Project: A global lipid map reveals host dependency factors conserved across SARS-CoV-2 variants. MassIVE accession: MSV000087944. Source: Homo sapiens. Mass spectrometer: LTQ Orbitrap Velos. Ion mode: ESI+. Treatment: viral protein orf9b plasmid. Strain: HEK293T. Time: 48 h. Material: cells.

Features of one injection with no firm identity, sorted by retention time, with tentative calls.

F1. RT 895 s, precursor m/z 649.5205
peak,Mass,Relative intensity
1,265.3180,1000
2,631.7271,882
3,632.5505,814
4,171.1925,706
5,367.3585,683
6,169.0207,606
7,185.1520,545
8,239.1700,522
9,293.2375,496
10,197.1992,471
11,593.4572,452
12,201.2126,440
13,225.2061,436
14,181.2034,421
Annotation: Ion formula probably C43H69O4+. A better scan would help confirm this. Some main peaks are unassigned, so the spectrum may be mixed.

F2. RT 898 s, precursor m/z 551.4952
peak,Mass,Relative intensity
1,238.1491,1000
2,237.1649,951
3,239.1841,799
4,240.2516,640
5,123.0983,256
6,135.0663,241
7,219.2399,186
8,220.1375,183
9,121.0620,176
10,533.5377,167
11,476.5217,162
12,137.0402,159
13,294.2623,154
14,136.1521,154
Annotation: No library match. Formula: undetermined. Small ions: 135.0663 C6H7N4+.

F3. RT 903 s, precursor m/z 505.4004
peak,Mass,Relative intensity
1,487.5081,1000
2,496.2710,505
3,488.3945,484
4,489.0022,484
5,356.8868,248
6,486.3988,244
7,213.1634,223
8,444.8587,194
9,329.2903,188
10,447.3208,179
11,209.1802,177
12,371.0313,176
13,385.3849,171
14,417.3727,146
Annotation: Ion formula probably C30H53N2O4+. A better scan would help confirm this. Some main peaks are unassigned, so the spectrum may be mixed.

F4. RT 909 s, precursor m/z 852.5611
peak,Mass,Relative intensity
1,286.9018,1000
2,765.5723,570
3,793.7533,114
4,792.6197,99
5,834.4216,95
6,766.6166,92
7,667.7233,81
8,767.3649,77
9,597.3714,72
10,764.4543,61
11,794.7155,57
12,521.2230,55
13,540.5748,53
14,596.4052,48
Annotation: Ion formula probably C43H83NO13P+. Another ion of the same compound would help confirm this. Some main peaks are unassigned, so the spectrum may be mixed.

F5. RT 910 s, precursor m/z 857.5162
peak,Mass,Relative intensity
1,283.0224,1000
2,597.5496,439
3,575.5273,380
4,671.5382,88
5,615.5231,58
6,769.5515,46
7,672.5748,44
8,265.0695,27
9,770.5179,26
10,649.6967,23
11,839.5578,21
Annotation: Tentatively the lipid PI 34:2 (C43H79O13P, [M+Na]+). Confidence 0.68.
Assigned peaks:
  m/z 575.5273 C34H71O6+

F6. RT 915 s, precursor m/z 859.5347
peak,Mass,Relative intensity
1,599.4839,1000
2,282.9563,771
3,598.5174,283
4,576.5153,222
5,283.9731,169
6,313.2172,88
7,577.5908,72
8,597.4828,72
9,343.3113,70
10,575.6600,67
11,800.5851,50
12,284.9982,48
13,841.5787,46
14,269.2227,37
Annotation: Ion formula probably C50H76NaO10+. A better scan would help confirm this. Confidence 0.84.
Assigned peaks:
  m/z 313.2172 C21H29O2+
  m/z 599.4839 C42H63O2+

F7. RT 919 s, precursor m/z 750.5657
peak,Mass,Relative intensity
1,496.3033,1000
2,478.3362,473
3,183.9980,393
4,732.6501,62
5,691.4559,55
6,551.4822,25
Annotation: Ion formula probably C40H81NO9P+. A better scan would help confirm this. Confidence 0.82.
Assigned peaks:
  m/z 496.3033 C23H47NO8P+

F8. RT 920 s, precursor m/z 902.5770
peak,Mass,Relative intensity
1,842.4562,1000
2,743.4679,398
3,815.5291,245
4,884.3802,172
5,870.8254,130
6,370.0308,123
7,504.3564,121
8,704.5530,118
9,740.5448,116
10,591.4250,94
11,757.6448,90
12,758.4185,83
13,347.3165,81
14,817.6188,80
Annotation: Ion formula probably C47H85NO13P+. A better scan would help confirm this.

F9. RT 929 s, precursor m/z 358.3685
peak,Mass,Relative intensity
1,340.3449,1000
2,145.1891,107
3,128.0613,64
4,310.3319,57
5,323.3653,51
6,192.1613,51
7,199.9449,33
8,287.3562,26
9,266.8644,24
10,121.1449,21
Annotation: Ion formula probably C22H48NO2+.

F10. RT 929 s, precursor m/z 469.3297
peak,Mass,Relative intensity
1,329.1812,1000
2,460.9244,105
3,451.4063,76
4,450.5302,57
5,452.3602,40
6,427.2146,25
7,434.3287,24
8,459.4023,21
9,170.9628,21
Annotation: Ion formula probably C28H46NaO4+. Another ion of the same compound would help confirm this. Some main peaks are unassigned, so the spectrum may be mixed.

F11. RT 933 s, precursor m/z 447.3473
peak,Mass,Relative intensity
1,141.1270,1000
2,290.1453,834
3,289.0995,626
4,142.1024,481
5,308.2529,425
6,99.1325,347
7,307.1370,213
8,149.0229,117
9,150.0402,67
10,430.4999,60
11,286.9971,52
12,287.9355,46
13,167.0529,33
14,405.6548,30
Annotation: Ion formula C28H47O4+; adduct and structure open. Some main peaks are unassigned, so the spectrum may be mixed.

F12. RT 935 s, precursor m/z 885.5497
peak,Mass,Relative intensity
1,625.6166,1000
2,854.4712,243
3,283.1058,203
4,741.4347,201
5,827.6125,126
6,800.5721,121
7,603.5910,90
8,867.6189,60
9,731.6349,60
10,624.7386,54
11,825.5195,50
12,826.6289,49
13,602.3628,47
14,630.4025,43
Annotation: Ion formula probably C47H82O13P+. A better scan would help confirm this. Some main peaks are unassigned, so the spectrum may be mixed.

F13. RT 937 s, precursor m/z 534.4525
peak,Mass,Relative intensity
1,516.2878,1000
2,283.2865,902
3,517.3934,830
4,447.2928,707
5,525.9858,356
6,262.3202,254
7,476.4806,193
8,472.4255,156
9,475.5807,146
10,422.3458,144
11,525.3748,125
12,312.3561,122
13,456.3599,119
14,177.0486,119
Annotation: Ion formula probably C33H60NO4+. A better scan would help confirm this. Some main peaks are unassigned, so the spectrum may be mixed.

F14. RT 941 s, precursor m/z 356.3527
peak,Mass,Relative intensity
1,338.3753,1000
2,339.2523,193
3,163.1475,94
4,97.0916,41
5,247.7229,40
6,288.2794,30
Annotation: Ion formula C22H46NO2+; adduct and structure open. Some main peaks are unassigned, so the spectrum may be mixed.

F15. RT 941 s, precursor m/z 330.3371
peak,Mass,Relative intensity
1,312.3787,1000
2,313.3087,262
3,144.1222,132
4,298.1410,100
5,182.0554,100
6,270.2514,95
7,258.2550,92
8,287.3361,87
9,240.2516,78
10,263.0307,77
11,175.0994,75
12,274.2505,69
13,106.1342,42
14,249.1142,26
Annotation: Ion formula probably C20H44NO2+. Some main peaks are unassigned, so the spectrum may be mixed.
